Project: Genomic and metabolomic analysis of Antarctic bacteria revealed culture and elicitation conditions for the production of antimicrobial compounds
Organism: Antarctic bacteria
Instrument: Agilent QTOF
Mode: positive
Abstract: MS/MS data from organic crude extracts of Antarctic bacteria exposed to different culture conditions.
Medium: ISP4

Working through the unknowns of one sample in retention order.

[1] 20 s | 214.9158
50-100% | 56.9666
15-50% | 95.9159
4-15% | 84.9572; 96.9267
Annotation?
Reads as inorganic or metal-containing ion. (p = 0.80)

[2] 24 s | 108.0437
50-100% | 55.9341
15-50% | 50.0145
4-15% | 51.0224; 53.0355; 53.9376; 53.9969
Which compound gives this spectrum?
Likely formula C6H5NO ([M+H]+, ion C6H6NO+). Much of the strong signal is not assigned to this ion.

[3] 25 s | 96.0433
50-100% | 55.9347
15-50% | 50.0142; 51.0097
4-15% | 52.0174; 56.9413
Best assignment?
Ion formula probably C5H6NO+. Much of the strong signal is not assigned to this ion.

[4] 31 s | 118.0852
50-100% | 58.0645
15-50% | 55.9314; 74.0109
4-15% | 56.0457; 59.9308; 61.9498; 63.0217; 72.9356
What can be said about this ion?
Ion formula probably C5H12NO2+.

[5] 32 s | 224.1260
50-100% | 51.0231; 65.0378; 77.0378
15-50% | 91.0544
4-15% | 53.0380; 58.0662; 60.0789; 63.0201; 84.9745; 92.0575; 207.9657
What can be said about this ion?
The ion is C12H18NO3+. A better scan would help confirm this. (p = 0.93).
Peak assignments: 51.0231 = C4H3+ (C8H15NO3 lost) | 53.0380 = C4H5+ (C8H13NO3 lost) | 58.0662 = C3H8N+ (C9H10O3 lost) | 65.0378 = C5H5+ (C7H13NO3 lost) | 77.0378 = C6H5+ (C6H13NO3 lost) | 91.0544 = C7H7+ (C5H11NO3 lost)

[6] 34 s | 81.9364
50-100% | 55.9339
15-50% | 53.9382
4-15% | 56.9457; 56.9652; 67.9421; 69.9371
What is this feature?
Reads as inorganic or metal-containing ion. (p = 0.80)

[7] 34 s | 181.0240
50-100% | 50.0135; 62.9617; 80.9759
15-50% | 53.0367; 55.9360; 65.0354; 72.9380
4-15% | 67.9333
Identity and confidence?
Ion formula probably C5H10O5P+. A better scan would help confirm this. Much of the strong signal is not assigned to this ion.

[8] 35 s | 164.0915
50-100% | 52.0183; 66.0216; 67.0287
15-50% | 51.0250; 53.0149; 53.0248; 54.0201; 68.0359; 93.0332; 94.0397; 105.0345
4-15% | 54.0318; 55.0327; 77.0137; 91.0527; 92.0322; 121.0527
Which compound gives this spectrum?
Likely 6-dimethylaminopurine, CN(C)c1ncnc2nc[nH]c12 (C7H9N5, [M+H]+). (p = 0.83).
Candidates for C7H9N5 [M+H]+, with the chance of each: 6-dimethylaminopurine, CN(C)c1ncnc2nc[nH]c12: 0.83 | something else: 0.17
Peak assignments: 52.0183 = C3H2N+ (C4H8N4 lost) | 53.0149 = C2HN2+ (C5H9N3 lost) | 67.0287 = C3H3N2+ (C4H7N3 lost) | 77.0137 = C4HN2+ (C3H9N3 lost) | 94.0397 = C4H4N3+ (C3H6N2 lost)

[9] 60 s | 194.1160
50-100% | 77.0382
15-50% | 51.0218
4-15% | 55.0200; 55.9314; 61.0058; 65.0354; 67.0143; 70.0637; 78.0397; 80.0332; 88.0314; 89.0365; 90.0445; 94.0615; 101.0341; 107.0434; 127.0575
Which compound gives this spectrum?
Likely formula C11H15NO2 ([M+H]+, ion C11H16NO2+). (p = 0.90).
Peak assignments: 51.0218 = C4H3+ (C7H13NO2 lost) | 70.0637 = C4H8N+ (C7H8O2 lost) | 77.0382 = C6H5+ (C5H11NO2 lost)

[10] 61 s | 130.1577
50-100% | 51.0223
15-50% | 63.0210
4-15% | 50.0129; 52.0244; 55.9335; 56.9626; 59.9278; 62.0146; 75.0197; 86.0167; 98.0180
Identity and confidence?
The ion is C8H20N+. A better scan would help confirm this.

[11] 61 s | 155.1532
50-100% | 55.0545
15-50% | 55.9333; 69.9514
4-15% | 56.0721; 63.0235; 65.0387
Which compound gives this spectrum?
Likely formula C9H18N2 ([M+H]+, ion C9H19N2+). (p = 0.77).
Peak assignments: 55.0545 = C4H7+ (C5H12N2 lost) | 63.0235 = C5H3+ (C4H16N2 lost) | 65.0387 = C5H5+ (C4H14N2 lost)

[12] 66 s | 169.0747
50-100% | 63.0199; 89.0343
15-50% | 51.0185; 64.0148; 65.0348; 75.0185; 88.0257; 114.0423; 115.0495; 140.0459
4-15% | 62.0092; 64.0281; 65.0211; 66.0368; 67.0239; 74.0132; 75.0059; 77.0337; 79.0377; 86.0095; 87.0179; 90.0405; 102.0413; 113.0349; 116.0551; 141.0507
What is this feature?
The ion is C11H9N2+. A better scan would help confirm this. Much of the strong signal is not assigned to this ion.

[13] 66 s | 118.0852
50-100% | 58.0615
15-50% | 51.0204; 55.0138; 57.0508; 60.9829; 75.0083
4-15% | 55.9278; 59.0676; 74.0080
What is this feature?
The ion is C5H12NO2+. A better scan would help confirm this. Much of the strong signal is not assigned to this ion.

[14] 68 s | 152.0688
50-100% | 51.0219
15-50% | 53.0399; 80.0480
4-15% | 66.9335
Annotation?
Ion formula probably C8H10NO2+. (p = 0.63).
Peak assignments: 51.0219 = C4H3+ (C4H7NO2 lost) | 53.0399 = C4H5+ (C4H5NO2 lost) | 80.0480 = C5H6N+ (C3H4O2 lost)

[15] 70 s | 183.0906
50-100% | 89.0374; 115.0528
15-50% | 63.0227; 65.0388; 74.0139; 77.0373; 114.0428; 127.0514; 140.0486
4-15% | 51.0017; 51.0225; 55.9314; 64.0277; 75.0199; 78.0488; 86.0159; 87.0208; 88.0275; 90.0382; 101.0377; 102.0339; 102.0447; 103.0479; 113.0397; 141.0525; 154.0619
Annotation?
[M+H]+ of C12H10N2; best candidate, uncertain: Harman, Cc1nccc2c1[nH]c1ccccc12. (p = 0.53).
Candidates for C12H10N2 [M+H]+, with the chance of each: Harman, Cc1nccc2c1[nH]c1ccccc12: 0.53 | Marinoquinoline A, Cc1nc2ccccc2c2cc[nH]c12: 0.03 | something else: 0.44
Peak assignments: 51.0225 = C4H3+ (C8H8N2 lost) | 63.0227 = C5H3+ (C7H8N2 lost) | 65.0388 = C5H5+ (C7H6N2 lost) | 77.0373 = C6H5+ (C6H6N2 lost) | 89.0374 = C7H5+ (C5H6N2 lost) | 101.0377 = C8H5+ (C4H6N2 lost) | 102.0339 = C7H4N+ (C5H7N lost) | 113.0397 = C9H5+ (C3H6N2 lost) | 115.0528 = C9H7+ (C3H4N2 lost) | 140.0486 = C10H6N+ (C2H5N lost)

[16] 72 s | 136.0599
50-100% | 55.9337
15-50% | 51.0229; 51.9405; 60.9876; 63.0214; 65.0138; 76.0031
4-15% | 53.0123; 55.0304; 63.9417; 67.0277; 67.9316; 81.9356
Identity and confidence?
Ion formula probably C5H6N5+. Much of the strong signal is not assigned to this ion.

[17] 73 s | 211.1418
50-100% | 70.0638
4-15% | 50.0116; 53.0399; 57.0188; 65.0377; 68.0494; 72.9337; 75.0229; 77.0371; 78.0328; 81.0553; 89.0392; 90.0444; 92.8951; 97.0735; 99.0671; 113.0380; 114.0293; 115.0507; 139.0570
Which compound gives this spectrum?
Likely formula C11H18N2O2 ([M+H]+, ion C11H19N2O2+). A better scan would help confirm this. (p = 0.81).
Peak assignments: 53.0399 = C4H5+ (C7H14N2O2 lost) | 65.0377 = C5H5+ (C6H14N2O2 lost) | 68.0494 = C4H6N+ (C7H13NO2 lost) | 70.0638 = C4H8N+ (C7H11NO2 lost) | 77.0371 = C6H5+ (C5H14N2O2 lost) | 78.0328 = C5H4N+ (C6H15NO2 lost) | 89.0392 = C7H5+ (C4H14N2O2 lost) | 113.0380 = C9H5+ (C2H14N2O2 lost) | 115.0507 = C4H7N2O2+ (C7H12 lost)

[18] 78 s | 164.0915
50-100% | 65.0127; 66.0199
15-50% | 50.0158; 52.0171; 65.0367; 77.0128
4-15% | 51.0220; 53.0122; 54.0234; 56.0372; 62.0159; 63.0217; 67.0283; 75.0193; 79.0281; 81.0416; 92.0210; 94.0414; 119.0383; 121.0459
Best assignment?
Likely 6-dimethylaminopurine, CN(C)c1ncnc2nc[nH]c12 (C7H9N5, [M+H]+). (p = 0.83).
Candidates for C7H9N5 [M+H]+, with the chance of each: 6-dimethylaminopurine, CN(C)c1ncnc2nc[nH]c12: 0.83 | something else: 0.17
Peak assignments: 51.0220 = C4H3+ (C3H7N5 lost) | 52.0171 = C3H2N+ (C4H8N4 lost) | 53.0122 = C2HN2+ (C5H9N3 lost) | 65.0127 = C3HN2+ (C4H9N3 lost) | 67.0283 = C3H3N2+ (C4H7N3 lost) | 77.0128 = C4HN2+ (C3H9N3 lost) | 79.0281 = C4H3N2+ (C3H7N3 lost)

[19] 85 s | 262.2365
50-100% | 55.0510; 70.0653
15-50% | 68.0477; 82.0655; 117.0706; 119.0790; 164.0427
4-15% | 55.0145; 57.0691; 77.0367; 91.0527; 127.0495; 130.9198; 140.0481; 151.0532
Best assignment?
Likely formula C14H31NO3 ([M+H]+, ion C14H32NO3+). A better scan would help confirm this. (p = 0.83).
Peak assignments: 57.0691 = C4H9+ | 68.0477 = C4H6N+ (C10H26O3 lost) | 70.0653 = C4H8N+ (C10H24O3 lost) | 77.0367 = C6H5+ (C8H27NO3 lost) | 82.0655 = C5H8N+ (C9H24O3 lost) | 91.0527 = C7H7+ (C7H25NO3 lost)
